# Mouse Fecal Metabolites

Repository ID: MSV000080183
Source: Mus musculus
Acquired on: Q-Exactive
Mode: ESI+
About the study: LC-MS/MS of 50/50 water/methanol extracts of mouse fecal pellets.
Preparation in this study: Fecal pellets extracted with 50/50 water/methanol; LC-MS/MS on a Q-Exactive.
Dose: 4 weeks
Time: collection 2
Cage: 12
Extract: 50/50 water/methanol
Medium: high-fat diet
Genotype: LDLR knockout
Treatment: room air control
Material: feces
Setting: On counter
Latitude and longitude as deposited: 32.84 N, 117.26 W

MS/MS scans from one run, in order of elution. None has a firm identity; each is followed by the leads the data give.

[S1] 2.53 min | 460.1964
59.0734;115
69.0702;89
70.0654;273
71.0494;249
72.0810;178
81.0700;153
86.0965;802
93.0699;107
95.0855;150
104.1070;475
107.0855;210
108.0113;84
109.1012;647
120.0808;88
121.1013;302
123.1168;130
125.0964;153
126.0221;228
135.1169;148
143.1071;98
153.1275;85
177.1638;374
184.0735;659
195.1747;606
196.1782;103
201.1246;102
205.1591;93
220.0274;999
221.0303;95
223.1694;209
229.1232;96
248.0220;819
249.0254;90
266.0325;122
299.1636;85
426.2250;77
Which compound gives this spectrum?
Small ions: 143.1071 C8H15O2+, 135.1169 C10H15+, 123.1168 C9H15+, 121.1013 C9H13+, 120.0808 C8H10N+, 109.1012 C8H13+, 107.0855 C8H11+, 104.1070 C5H14NO+, 95.0855 C7H11+, 93.0699 C7H9+, 86.0965 C5H12N+, 81.0700 C6H9+, 72.0810 C4H10N+, 70.0654 C4H8N+, 69.0702 C5H9+. Often a marker: 104.1070 (choline), 70.0654 (proline immonium); isomers are possible. No formula scored well. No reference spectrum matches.

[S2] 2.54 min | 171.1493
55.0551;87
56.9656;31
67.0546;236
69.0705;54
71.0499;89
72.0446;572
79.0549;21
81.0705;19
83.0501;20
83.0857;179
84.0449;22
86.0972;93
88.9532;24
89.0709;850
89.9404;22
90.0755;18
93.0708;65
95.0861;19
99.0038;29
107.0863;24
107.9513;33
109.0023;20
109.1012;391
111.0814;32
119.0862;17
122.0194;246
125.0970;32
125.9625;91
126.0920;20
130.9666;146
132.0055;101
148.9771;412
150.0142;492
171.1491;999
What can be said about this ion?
Tentatively 3-Cyclohexyl-1,1-dimethylurea, CN(C)C(=O)NC1CCCCC1 (C9H18N2O, [M+H]+).
Candidates for C9H18N2O [M+H]+, with the chance of each: 3-Cyclohexyl-1,1-dimethylurea, CN(C)C(=O)NC1CCCCC1 61% | other 39%
Fragment ions: 55.0551 C4H7+ | 67.0546 C5H7+ | 69.0705 C5H9+ | 71.0499 C4H7O+ | 72.0446 C3H6NO+ (C6H13N lost) | 83.0857 C6H11+ (C3H8N2O lost) | 86.0972 C5H12N+ (C4H7NO lost) | 89.0709 C3H9N2O+ (C6H10 lost) | 93.0708 C7H9+ (C2H10N2O lost) | 109.1012 C8H13+ (CH6N2O lost) | 171.1491 C9H19N2O+ (precursor)

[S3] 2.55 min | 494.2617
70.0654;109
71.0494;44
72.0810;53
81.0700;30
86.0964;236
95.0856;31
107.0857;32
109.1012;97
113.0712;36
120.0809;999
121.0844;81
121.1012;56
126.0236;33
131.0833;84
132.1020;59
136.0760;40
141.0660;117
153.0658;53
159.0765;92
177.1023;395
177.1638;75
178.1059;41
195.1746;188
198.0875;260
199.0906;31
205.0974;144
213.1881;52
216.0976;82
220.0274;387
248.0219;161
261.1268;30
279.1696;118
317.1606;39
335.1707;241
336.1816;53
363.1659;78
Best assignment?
Tentative composition C23H36N5O7+.
Fragment ions: 70.0654 C4H8N+ | 71.0494 C4H7O+ | 72.0810 C4H10N+ | 86.0964 C5H12N+ | 109.1012 C8H13+ | 120.0809 C8H10N+ | 121.1012 C9H13+ | 132.1020 C6H14NO2+ | 136.0760 C8H10NO+ | 141.0660 C6H9N2O2+ | 153.0658 C7H9N2O2+ | 159.0765 C6H11N2O3+ | 177.1023 C10H13N2O+ | 177.1638 C13H21+ | 195.1746 C13H23O+ | 198.0875 C8H12N3O3+ | 205.0974 C11H13N2O2+ | 216.0976 C8H14N3O4+ | 279.1696 C15H23N2O3+ | 335.1707 C16H23N4O4+ | 336.1816 C18H26NO5+ | 363.1659 C17H23N4O5+

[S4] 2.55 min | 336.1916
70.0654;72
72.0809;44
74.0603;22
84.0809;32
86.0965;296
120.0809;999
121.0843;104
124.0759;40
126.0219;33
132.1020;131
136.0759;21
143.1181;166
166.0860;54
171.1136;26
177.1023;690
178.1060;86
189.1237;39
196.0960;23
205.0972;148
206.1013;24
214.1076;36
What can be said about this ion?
[M+H]+ of C17H25N3O4; a weak lead is Gly-Leu-Phe, CC(C)CC(NC(=O)CN)C(=O)NC(Cc1ccccc1)C(=O)O or something close to it.
Candidates for C17H25N3O4 [M+H]+, with the chance of each: Gly-Leu-Phe, CC(C)CC(NC(=O)CN)C(=O)NC(Cc1ccccc1)C(=O)O 29% | Gly-Phe-Leu, CC(C)CC(NC(=O)C(Cc1ccccc1)NC(=O)CN)C(=O)O 5% | Gly-Phe-Ile, CCC(C)C(NC(=O)C(Cc1ccccc1)NC(=O)CN)C(=O)O 5% | Gly-Ile-Phe, CCC(C)C(NC(=O)CN)C(=O)NC(Cc1ccccc1)C(=O)O 5% | other 56%
Fragment ions: 70.0654 C4H8N+ | 72.0809 C4H10N+ | 86.0965 C5H12N+ | 120.0809 C8H10N+ | 132.1020 C6H14NO2+ | 143.1181 C7H15N2O+ | 166.0860 C9H12NO2+ | 177.1023 C10H13N2O+ | 205.0972 C11H13N2O2+

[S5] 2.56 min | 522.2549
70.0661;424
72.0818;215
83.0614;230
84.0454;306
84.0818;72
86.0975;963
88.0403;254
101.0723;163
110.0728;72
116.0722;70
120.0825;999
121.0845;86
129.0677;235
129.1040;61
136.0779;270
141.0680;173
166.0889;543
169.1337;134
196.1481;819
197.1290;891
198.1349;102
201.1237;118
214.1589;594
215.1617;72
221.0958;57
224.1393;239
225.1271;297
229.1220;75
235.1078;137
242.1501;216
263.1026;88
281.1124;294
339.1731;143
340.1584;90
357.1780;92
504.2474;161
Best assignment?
Likely formula C24H35N5O8 ([M+H]+, ion C24H36N5O8+).
Candidates for C24H35N5O8 [M+H]+, with the chance of each: CC(C)CC(NC(=O)C(N)CCC(N)=O)C(=O)NC(CC(=O)O)C(=O)NC(Cc1ccccc1)C(=O)O (in silico) 15% | CCC(C)C(NC(=O)C(N)CCC(N)=O)C(=O)NC(CC(=O)O)C(=O)NC(Cc1ccccc1)C(=O)O (in silico) 5% | other 80%
Fragment ions: 70.0661 C4H8N+ | 72.0818 C4H10N+ | 83.0614 C4H7N2+ | 84.0454 C4H6NO+ | 84.0818 C5H10N+ | 86.0975 C5H12N+ | 88.0403 C3H6NO2+ | 169.1337 C9H17N2O+ | 197.1290 C10H17N2O2+ | 201.1237 C9H17N2O3+ | 214.1589 C15H20N+ | 221.0958 C16H13O+ | 224.1393 C11H18N3O2+ | 225.1271 C16H17O+ | 229.1220 C15H17O2+ | 235.1078 C12H15N2O3+ | 242.1501 C11H20N3O3+ | 263.1026 C13H15N2O4+ | 281.1124 C13H17N2O5+ | 357.1780 C15H25N4O6+ | 504.2474 C24H34N5O7+ (H2O lost)

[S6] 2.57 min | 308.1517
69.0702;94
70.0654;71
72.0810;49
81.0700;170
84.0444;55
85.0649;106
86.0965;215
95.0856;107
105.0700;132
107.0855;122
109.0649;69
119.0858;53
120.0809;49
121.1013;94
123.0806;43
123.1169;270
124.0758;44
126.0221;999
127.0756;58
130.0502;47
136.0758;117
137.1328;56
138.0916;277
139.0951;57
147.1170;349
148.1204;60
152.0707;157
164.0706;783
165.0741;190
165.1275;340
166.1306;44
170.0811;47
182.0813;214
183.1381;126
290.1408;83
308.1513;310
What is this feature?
Likely formula C13H25NO5S ([M+H]+, ion C13H26NO5S+).
Fragment ions: 69.0702 C5H9+ | 70.0654 C4H8N+ | 72.0810 C4H10N+ | 81.0700 C6H9+ | 84.0444 C4H6NO+ | 85.0649 C5H9O+ | 86.0965 C5H12N+ | 95.0856 C7H11+ | 105.0700 C8H9+ | 107.0855 C8H11+ | 109.0649 C7H9O+ | 119.0858 C9H11+ | 120.0809 C8H10N+ | 121.1013 C9H13+ | 123.0806 C8H11O+ | 123.1169 C9H15+ | 124.0758 C7H10NO+ | 126.0221 C2H8NO3S+ | 127.0756 C7H11O2+ | 130.0502 C5H8NO3+ | 136.0758 C8H10NO+ | 137.1328 C10H17+ | 138.0916 C8H12NO+ | 147.1170 C11H15+ | 152.0707 C8H10NO2+ | 164.0706 C9H10NO2+ | 165.1275 C11H17O+ | 170.0811 C8H12NO3+ | 183.1381 C11H19O2+ | 290.1408 C13H24NO4S+ (H2O lost) | 308.1513 C13H26NO5S+ (precursor)

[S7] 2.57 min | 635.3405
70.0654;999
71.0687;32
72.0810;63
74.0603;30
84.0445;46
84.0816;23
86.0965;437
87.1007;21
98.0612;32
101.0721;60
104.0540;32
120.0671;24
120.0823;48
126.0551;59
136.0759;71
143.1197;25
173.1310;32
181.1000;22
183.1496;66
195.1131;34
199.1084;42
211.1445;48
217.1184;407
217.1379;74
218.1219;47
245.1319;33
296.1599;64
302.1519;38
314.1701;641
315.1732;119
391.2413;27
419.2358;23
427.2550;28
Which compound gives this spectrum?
Tentative composition C30H47N6O9+.
Fragment ions: 70.0654 C4H8N+ | 72.0810 C4H10N+ | 84.0445 C4H6NO+ | 86.0965 C5H12N+ | 126.0551 C6H8NO2+ | 136.0759 C8H10NO+ | 183.1496 C10H19N2O+ | 199.1084 C9H15N2O3+ | 211.1445 C11H19N2O2+ | 296.1599 C14H22N3O4+ | 314.1701 C14H24N3O5+

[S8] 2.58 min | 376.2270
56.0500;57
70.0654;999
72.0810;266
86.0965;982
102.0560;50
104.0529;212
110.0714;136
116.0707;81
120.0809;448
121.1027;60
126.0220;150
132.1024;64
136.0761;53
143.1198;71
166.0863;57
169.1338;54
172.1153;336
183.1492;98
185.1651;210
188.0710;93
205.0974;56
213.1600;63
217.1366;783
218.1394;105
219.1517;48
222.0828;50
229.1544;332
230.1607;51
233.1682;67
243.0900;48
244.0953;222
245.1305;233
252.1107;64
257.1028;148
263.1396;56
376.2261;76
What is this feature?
Small ions: 136.0761 C8H10NO+, 132.1024 C6H14NO2+, 120.0809 C8H10N+, 116.0707 C5H10NO2+, 102.0560 C4H8NO2+, 86.0965 C5H12N+, 72.0810 C4H10N+, 70.0654 C4H8N+, 56.0500 C3H6N+. Often a marker: 120.0809 (phenylalanine immonium), 86.0965 (leucine or isoleucine immonium), 70.0654 (proline immonium); isomers are possible. Formula candidates: C17H34N3O4S+ (89% of fragment height). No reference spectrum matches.

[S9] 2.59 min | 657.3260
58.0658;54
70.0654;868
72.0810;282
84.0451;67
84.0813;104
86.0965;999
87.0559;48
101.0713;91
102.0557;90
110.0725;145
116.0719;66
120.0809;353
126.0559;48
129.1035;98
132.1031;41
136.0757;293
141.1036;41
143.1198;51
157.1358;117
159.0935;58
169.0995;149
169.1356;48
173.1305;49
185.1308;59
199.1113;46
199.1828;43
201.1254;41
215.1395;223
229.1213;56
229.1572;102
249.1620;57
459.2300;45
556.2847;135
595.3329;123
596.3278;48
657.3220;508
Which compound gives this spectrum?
Tentative composition C30H46N6NaO9+. Another ion of the same compound would help confirm this.
Fragment ions: 58.0658 C3H8N+ | 70.0654 C4H8N+ | 72.0810 C4H10N+ | 84.0451 C4H6NO+ | 84.0813 C5H10N+ | 86.0965 C5H12N+ | 87.0559 C3H7N2O+ | 101.0713 C4H9N2O+ | 102.0557 C4H8NO2+ | 120.0809 C8H10N+ | 126.0559 C6H8NO2+ | 136.0757 C8H10NO+ | 199.1113 C14H15O+ | 201.1254 C12H18NaO+ | 229.1572 C14H22NaO+ | 657.3220 C30H46N6NaO9+ (precursor)

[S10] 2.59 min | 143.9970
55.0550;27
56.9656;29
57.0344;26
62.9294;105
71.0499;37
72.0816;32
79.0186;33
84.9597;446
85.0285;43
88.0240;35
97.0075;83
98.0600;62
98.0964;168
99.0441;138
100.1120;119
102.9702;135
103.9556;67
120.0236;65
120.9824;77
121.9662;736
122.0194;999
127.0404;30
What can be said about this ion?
Reads as inorganic or metal-containing ion. This scan alone may not settle the call.

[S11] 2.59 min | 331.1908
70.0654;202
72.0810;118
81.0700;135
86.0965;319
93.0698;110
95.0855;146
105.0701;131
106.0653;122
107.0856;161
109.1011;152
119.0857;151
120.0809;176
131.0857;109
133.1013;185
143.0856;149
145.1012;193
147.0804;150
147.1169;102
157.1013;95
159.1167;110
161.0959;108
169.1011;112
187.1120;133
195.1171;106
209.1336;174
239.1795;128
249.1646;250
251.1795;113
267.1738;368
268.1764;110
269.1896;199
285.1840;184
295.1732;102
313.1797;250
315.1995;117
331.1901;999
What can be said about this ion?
Losses from the precursor: H2O to 313.1797, CH2O2 + H2O to 267.1738. Small ions: 169.1011 C13H13+, 159.1167 C12H15+, 157.1013 C12H13+, 147.1169 C11H15+, 145.1012 C11H13+, 143.0856 C11H11+, 133.1013 C10H13+, 131.0857 C10H11+, 120.0809 C8H10N+, 119.0857 C9H11+, 109.1011 C8H13+, 107.0856 C8H11+, 106.0653 C7H8N+, 105.0701 C8H9+, 95.0855 C7H11+, 93.0698 C7H9+, 86.0965 C5H12N+, 81.0700 C6H9+, 72.0810 C4H10N+, 70.0654 C4H8N+. Often a marker: 120.0809 (phenylalanine immonium), 86.0965 (leucine or isoleucine immonium), 70.0654 (proline immonium); isomers are possible. No formula scored well. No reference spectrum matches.

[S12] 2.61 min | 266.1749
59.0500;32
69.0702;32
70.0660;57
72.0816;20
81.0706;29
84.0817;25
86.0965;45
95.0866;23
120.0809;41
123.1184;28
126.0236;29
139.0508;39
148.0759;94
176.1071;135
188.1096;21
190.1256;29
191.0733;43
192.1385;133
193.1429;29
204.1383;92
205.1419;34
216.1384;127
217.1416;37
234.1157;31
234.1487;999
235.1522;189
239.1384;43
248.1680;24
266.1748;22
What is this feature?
Likely formula C15H23NO3 ([M+H]+, ion C15H24NO3+).
Fragment ions: 70.0660 C4H8N+ | 86.0965 C5H12N+ | 120.0809 C8H10N+ | 148.0759 C9H10NO+ | 176.1071 C11H14NO+ (C4H10O2 lost) | 192.1385 C12H18NO+ (C3H6O2 lost) | 204.1383 C13H18NO+ (C2H6O2 lost) | 216.1384 C14H18NO+ (CH6O2 lost) | 234.1487 C14H20NO2+ (CH4O lost) | 266.1748 C15H24NO3+ (precursor)

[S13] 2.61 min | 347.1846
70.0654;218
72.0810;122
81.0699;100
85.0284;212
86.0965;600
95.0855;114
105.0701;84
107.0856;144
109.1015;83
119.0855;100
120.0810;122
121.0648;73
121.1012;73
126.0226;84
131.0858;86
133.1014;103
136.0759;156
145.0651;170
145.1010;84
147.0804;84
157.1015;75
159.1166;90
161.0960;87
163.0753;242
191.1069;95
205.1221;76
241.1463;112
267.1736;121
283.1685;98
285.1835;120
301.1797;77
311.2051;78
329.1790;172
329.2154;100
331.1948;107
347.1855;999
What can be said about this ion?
Losses from the precursor: CH2O2 to 301.1797, CH2O2 + H2O to 283.1685. Small ions: 159.1166 C12H15+, 157.1015 C12H13+, 145.1010 C11H13+, 133.1014 C10H13+, 131.0858 C10H11+, 121.1012 C9H13+, 120.0810 C8H10N+, 119.0855 C9H11+, 109.1015 C8H13+, 107.0856 C8H11+, 105.0701 C8H9+, 95.0855 C7H11+, 86.0965 C5H12N+, 85.0284 C4H5O2+, 81.0699 C6H9+, 72.0810 C4H10N+, 70.0654 C4H8N+. Often a marker: 120.0810 (phenylalanine immonium), 86.0965 (leucine or isoleucine immonium), 70.0654 (proline immonium); isomers are possible. No formula scored well. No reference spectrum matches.

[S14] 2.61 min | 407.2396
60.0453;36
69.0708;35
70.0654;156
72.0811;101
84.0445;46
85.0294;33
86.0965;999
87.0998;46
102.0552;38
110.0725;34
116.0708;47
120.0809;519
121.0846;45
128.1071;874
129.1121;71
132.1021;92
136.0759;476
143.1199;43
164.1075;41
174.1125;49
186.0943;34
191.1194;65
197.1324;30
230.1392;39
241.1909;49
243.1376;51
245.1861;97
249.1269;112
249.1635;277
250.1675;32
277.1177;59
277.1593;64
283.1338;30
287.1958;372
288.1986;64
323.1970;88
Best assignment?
Small ions: 120.0809 C8H10N+, 86.0965 C5H12N+, 72.0811 C4H10N+, 70.0654 C4H8N+. Often a marker: 120.0809 (phenylalanine immonium), 86.0965 (leucine or isoleucine immonium), 70.0654 (proline immonium); isomers are possible. No formula scored well. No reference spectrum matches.

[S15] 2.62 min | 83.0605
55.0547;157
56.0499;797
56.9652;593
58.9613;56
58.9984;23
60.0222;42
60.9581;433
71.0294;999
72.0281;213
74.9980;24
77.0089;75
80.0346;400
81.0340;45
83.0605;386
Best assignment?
The ion is C4H7N2+. This scan alone may not settle the call. Some main peaks are unassigned, so the spectrum may be mixed.
